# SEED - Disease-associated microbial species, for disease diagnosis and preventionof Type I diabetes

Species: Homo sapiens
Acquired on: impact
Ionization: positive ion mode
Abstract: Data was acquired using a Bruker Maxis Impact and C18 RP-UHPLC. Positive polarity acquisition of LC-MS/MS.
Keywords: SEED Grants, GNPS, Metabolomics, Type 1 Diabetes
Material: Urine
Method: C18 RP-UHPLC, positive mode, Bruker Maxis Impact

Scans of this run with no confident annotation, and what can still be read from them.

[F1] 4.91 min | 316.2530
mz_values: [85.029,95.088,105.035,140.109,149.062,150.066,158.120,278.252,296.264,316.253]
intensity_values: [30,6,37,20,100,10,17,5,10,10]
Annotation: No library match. Formula: undetermined. Small ions: 140.109 C8H14NO+, 85.029 C4H5O2+.

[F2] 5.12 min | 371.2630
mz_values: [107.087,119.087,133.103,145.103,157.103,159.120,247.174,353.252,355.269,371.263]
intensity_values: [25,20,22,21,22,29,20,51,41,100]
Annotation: Ion formula C24H35O3+; adduct and structure open. This scan alone may not settle the call.

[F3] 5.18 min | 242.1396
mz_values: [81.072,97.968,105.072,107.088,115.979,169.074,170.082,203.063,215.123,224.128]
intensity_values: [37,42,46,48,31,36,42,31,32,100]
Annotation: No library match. Formula: undetermined. Neutral losses: H2O to 224.128. Small ions: 81.072 C6H9+.

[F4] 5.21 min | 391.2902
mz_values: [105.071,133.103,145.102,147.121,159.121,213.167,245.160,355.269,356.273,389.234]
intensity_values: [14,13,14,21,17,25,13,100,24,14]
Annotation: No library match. Formula candidates: C21H43O4S+ (84% of fragment height). Neutral losses: 2 H2O to 355.269.

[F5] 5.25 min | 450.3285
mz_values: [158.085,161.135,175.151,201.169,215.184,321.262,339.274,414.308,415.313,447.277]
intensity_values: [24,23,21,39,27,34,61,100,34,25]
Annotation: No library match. Formula: undetermined. Neutral losses: 2 H2O to 414.308.

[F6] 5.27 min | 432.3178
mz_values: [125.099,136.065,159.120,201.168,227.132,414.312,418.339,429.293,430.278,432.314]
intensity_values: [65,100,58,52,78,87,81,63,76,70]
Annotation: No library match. Formula: undetermined.

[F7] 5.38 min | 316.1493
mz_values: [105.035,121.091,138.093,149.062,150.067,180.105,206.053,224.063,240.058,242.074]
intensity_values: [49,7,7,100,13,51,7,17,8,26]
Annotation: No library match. Formula candidates: C17H19FN3O2+ (97% of fragment height). Top candidate: [M+H]+ of C17H18FN3O2.

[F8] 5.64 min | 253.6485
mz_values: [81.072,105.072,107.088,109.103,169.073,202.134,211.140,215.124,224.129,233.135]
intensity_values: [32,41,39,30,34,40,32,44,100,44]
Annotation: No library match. Formula: undetermined.

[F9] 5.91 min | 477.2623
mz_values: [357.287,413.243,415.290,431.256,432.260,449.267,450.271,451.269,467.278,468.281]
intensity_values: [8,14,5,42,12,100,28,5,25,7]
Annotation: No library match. Formula candidates: C25H37N2O7+ (53% of fragment height). Neutral losses: CO to 449.267, CH2O2 to 431.256, CH2O2 + H2O to 413.243.

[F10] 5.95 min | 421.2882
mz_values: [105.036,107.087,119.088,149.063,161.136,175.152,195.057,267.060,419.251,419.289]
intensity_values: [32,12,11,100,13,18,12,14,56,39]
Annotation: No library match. Formula: undetermined. Small ions: 107.087 C8H11+.

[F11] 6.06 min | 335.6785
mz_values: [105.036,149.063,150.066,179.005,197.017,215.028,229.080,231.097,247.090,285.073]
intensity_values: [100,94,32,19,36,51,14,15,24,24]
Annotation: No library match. Formula: undetermined.

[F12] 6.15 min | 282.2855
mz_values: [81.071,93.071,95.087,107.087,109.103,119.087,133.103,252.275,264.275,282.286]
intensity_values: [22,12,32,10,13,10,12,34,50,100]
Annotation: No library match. Formula: undetermined. Neutral losses: H2O to 264.275, CH2O to 252.275. Small ions: 81.071 C6H9+.

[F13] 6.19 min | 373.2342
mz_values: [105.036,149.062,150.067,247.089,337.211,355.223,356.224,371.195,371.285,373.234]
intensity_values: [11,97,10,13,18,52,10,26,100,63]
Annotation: Ion formula C21H34NaO4+; adduct and structure open. Another ion of the same compound would help confirm this. Much of the strong signal is not assigned to this ion.

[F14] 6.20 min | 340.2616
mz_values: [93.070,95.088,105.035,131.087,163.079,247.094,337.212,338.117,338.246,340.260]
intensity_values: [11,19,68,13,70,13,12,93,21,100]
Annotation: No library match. Formula: undetermined.

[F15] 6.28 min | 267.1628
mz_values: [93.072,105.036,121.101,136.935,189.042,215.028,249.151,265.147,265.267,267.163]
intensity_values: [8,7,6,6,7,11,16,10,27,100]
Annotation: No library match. Formula: undetermined. Neutral losses: H2O to 249.151. Small ions: 93.072 C7H9+.

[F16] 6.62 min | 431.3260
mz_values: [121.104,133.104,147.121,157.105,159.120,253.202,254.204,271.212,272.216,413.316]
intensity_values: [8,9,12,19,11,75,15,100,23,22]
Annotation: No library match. Formula: undetermined. Neutral losses: H2O to 413.316.

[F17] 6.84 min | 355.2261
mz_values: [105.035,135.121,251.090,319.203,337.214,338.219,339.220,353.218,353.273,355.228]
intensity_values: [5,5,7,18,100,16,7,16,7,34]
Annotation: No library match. Formula candidates: C16H36O6P+ (55% of fragment height); C18H31N2O5+ (51% of fragment height). Neutral losses: H2O to 337.214, 2 H2O to 319.203.

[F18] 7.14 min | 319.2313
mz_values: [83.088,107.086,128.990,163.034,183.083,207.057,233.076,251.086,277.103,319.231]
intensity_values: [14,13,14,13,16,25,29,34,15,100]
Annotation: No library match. Formula: undetermined. Small ions: 107.086 C8H11+.

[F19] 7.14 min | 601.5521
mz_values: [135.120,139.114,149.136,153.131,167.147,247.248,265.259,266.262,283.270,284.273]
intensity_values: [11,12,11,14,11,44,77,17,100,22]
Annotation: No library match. Formula: undetermined.

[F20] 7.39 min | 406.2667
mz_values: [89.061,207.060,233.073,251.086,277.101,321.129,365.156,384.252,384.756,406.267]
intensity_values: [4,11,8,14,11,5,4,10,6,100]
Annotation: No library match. Formula: undetermined. Small ions: 89.061 C4H9O2+.

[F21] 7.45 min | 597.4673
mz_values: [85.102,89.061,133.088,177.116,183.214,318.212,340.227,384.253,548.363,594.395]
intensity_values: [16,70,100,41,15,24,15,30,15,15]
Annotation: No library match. Formula: undetermined. Small ions: 89.061 C4H9O2+, 85.102 C6H13+.

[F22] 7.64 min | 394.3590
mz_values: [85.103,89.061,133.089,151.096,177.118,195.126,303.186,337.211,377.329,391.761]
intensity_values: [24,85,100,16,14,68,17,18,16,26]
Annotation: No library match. Formula: undetermined. Neutral losses: NH3 to 377.329. Small ions: 89.061 C4H9O2+, 85.103 C6H13+.

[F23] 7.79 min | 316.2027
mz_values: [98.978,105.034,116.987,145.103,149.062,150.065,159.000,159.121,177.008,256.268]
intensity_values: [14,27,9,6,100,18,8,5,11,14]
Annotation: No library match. Formula candidates: C16H31NO3P+ (59% of fragment height).

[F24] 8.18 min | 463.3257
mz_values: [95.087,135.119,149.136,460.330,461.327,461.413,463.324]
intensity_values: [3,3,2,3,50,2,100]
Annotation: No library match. Formula: undetermined. Small ions: 135.119 C10H15+, 95.087 C7H11+.

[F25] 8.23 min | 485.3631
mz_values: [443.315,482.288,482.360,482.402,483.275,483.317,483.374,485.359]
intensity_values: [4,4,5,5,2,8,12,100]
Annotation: Best ion formula, uncertain: C29H50NaO4+. Another ion of the same compound would help confirm this.

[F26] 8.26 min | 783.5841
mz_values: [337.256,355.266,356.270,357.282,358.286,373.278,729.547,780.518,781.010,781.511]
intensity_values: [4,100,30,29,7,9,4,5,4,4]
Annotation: C48H79O8+; most likely C48H78O8 as [M+H]+. No structure assigned.
Peaks:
355.266: C24H35O2+
357.282: C24H37O2+
373.278: C24H37O3+
Candidates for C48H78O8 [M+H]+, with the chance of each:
CC(CCC(=O)O)C1CCC2C3C(O)CC4CC(OC(=O)CCC(C)C5CCC6C7C(O)CC8CC(O)CCC8(C)C7CC(O)C56C)CCC4(C)C3CCC12C: 42%
CC(CCC(=O)OC1CCC2(C)C(C1)CC(O)C1C2CC(O)C2(C)C(C(C)CCC(=O)O)CCC12)C1CCC2C3CCC4CC(O)CCC4(C)C3CC(O)C12C: 12%
CC(CCC(=O)OC1CCC2(C)C(C1)CC(O)C1C2CC(O)C2(C)C(C(C)CCC(=O)O)CCC12)C1CCC2C3C(O)CC4CC(O)CCC4(C)C3CCC12C: 7%
something else: 39%

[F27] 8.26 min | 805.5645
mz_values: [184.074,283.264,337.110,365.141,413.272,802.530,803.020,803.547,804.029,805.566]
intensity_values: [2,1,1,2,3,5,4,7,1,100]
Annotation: Best ion formula, uncertain: C48H78NaO8+. Another ion of the same compound would help confirm this.

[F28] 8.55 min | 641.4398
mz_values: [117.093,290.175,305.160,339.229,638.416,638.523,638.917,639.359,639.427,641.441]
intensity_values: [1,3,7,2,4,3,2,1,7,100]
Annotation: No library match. Formula candidates: C39H61O7+ (71% of fragment height). Small ions: 117.093 C6H13O2+.

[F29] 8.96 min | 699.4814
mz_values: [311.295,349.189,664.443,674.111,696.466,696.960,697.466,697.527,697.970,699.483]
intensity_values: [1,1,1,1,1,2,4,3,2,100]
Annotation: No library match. Formula: undetermined. Neutral losses: H2O + NH3 to 664.443.

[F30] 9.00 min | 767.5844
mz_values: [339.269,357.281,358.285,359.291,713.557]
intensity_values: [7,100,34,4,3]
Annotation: Tentatively CC(CCC(=O)OC1CCC2(C)C(CCC3C2CC(O)C2(C)C(C(C)CCC(=O)O)CCC32)C1)C1CCC2C3CCC4CC(O)CCC4(C)C3CC(O)C12C or a related isomer (C48H78O7, [M+H]+). Class: Steroids and steroid derivatives.
Peaks:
339.269: C24H35O+
357.281: C24H37O2+
Candidates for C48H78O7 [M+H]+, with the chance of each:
CC(CCC(=O)OC1CCC2(C)C(C1)CC(O)C1C2CCC2(C)C(C(C)CCC(=O)O)CCC12)C1CCC2C3C(O)CC4CC(O)CCC4(C)C3CCC12C: 12%
CC(CCC(=O)OC1CCC2(C)C(CCC3C2CC(O)C2(C)C(C(C)CCC(=O)O)CCC32)C1)C1CCC2C3CCC4CC(O)CCC4(C)C3CC(O)C12C: 8%
CC(CCC(=O)O)C1CCC2C3C(O)CC4CC(OC(=O)CCC(C)C5CCC6C7CCC8CC(O)CCC8(C)C7CC(O)C56C)CCC4(C)C3CCC12C: 3%
CC(CCC(=O)OC1CCC2(C)C(C1)CC(O)C1C2CCC2(C)C(C(C)CCC(=O)O)CCC12)C1CCC2C3CC(O)C4CC(O)CCC4(C)C3CCC12C: 3%
CC(CCC(=O)OC1CC2CC(O)CCC2(C)C2CCC3(C)C(C(C)CCC(=O)O)CCC3C12)C1CCC2C3C(O)CC4CC(O)CCC4(C)C3CCC12C: 3%
something else: 71%
